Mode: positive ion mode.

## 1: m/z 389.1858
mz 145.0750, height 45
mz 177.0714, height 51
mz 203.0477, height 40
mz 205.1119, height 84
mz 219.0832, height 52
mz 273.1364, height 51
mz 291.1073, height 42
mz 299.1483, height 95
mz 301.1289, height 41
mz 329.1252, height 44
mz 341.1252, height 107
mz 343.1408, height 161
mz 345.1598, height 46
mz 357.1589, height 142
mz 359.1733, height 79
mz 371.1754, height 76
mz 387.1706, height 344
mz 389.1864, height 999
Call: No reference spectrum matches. Formula: undetermined. Neutral losses: H2O to 371.1754, CH2O to 359.1733, CH4O to 357.1589. Retention time: 1.0 min.

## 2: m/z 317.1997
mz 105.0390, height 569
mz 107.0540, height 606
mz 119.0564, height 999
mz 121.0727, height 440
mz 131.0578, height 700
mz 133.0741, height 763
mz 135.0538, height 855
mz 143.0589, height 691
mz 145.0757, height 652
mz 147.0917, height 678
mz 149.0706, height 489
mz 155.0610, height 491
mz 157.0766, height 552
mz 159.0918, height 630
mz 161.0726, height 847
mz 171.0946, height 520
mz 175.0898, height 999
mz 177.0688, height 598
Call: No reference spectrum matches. Formula: undetermined. Small ions: 145.0757 C9H9N2+. Retention time: 1.0 min.

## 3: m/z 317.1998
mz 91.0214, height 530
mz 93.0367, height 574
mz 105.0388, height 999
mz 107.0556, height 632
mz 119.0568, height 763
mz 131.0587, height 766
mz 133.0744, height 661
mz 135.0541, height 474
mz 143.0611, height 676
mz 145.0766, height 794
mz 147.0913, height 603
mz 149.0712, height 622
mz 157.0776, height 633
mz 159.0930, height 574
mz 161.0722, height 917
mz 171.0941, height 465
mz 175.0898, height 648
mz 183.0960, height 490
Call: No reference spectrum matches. Formula: undetermined. Small ions: 145.0766 C9H9N2+. Retention time: 1.0 min.

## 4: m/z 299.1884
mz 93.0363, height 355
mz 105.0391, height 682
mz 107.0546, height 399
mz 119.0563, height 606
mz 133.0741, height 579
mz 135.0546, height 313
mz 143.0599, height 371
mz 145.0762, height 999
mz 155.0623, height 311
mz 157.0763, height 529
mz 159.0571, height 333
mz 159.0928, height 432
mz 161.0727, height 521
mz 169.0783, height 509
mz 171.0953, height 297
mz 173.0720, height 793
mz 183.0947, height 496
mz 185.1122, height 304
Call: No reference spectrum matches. Formula: undetermined. Small ions: 157.0763 C10H9N2+, 145.0762 C9H9N2+. Retention time: 1.1 min.

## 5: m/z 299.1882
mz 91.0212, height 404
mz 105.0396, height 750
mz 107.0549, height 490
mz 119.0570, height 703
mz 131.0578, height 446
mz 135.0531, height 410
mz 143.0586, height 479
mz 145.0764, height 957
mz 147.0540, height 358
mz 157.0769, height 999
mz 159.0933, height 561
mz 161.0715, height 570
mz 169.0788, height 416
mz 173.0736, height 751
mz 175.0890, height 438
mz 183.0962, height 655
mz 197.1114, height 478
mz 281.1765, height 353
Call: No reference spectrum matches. Formula: undetermined. Neutral losses: H2O to 281.1765. Small ions: 145.0764 C9H9N2+. Retention time: 1.1 min.

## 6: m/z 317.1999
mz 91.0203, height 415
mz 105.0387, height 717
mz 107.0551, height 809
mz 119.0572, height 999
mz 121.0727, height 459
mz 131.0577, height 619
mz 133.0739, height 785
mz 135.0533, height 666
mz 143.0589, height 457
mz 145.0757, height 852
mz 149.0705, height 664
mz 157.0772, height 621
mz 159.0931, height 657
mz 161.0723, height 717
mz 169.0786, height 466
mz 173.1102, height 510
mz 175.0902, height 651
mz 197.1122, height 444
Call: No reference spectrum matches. Formula: undetermined. Small ions: 145.0757 C9H9N2+. Retention time: 1.1 min.

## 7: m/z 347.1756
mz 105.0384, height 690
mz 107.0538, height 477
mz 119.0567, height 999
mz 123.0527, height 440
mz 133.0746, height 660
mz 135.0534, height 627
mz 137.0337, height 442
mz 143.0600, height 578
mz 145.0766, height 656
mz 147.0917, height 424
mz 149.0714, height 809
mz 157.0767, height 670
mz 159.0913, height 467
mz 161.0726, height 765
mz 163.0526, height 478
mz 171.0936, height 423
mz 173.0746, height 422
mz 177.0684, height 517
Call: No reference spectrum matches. Formula: undetermined. Small ions: 145.0766 C9H9N2+, 143.0600 C9H7N2+. Retention time: 1.1 min.

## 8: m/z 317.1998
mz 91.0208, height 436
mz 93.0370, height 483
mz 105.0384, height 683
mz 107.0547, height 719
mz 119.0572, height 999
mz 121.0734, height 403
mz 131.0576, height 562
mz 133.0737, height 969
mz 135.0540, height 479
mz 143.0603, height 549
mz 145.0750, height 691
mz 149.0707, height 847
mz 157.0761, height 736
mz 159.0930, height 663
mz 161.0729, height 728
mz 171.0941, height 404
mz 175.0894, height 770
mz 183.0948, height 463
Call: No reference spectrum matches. Formula: undetermined. Small ions: 157.0761 C10H9N2+, 143.0603 C9H7N2+. Retention time: 1.1 min.

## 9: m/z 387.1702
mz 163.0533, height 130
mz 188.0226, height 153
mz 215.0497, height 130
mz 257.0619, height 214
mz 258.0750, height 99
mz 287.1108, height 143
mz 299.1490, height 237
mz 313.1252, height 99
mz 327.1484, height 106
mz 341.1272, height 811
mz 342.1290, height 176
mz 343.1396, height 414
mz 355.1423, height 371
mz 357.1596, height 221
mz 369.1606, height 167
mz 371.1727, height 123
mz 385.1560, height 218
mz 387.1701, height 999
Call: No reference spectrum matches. Formula: undetermined. Neutral losses: CH2O to 357.1596, CH4O to 355.1423, C2H6O to 341.1272, C2H4O2 to 327.1484. Retention time: 1.1 min.

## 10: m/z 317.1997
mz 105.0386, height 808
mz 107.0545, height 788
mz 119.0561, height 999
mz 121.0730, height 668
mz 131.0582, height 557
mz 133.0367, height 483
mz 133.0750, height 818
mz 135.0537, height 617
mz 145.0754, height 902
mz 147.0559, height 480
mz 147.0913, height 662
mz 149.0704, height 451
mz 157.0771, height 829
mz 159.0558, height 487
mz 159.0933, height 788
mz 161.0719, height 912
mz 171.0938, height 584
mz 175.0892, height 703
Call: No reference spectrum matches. Formula: undetermined. Retention time: 1.1 min.

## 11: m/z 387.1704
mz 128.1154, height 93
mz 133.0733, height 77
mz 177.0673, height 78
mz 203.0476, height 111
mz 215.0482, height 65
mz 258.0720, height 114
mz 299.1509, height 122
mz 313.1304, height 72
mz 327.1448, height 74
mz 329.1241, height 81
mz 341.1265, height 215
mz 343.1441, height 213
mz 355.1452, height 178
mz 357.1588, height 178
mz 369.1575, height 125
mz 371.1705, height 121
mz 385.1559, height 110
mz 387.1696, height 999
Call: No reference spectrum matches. Formula: undetermined. Neutral losses: CH2O to 357.1588. Retention time: 1.2 min.

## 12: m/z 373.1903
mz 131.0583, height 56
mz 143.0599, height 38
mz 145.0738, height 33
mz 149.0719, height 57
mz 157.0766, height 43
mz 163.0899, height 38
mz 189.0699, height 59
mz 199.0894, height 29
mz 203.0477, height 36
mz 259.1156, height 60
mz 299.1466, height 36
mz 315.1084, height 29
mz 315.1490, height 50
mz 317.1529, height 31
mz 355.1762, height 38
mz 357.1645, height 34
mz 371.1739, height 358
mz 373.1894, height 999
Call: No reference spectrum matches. Formula: undetermined. Small ions: 157.0766 C10H9N2+, 143.0599 C9H7N2+. Retention time: 1.2 min.

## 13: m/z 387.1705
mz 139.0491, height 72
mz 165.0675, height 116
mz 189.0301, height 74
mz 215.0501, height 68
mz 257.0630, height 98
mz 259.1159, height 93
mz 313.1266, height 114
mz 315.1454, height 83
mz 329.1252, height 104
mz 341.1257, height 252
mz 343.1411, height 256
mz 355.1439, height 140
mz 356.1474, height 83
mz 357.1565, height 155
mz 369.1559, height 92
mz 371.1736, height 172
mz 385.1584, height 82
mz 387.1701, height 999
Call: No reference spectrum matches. Formula: undetermined. Neutral losses: CH4O to 355.1439. Retention time: 1.2 min.

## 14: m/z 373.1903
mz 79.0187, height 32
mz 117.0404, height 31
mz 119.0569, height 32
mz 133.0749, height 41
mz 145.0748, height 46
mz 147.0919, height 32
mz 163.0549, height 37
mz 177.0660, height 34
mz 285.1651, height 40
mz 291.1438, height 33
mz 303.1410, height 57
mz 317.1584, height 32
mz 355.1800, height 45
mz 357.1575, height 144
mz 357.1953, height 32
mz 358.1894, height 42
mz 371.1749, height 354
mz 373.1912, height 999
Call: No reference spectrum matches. Formula: undetermined. Neutral losses: H2O to 355.1800. Retention time: 1.2 min.

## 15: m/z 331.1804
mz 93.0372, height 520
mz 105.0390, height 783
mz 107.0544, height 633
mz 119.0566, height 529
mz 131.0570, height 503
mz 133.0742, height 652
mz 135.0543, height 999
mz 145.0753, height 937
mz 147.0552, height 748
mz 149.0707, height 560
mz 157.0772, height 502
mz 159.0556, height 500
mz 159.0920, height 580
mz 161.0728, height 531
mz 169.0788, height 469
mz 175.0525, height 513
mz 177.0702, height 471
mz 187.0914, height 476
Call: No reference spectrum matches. Formula: undetermined. Retention time: 1.2 min.

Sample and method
Organism or sample type: Sarcophyton trocheliophorum
Instrument: maXis
Preparation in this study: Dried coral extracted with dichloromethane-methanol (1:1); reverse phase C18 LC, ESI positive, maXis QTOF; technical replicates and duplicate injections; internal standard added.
Setting: West Channel
Extract: dichloromethane-methanol (1:1)
Material: soft coral crude extract
Method: C18 reverse phase, ESI positive, maXis
Latitude and longitude as deposited: 7.54 N, 134.47 E
Dataset: Sarcophyton coral samples from Palau
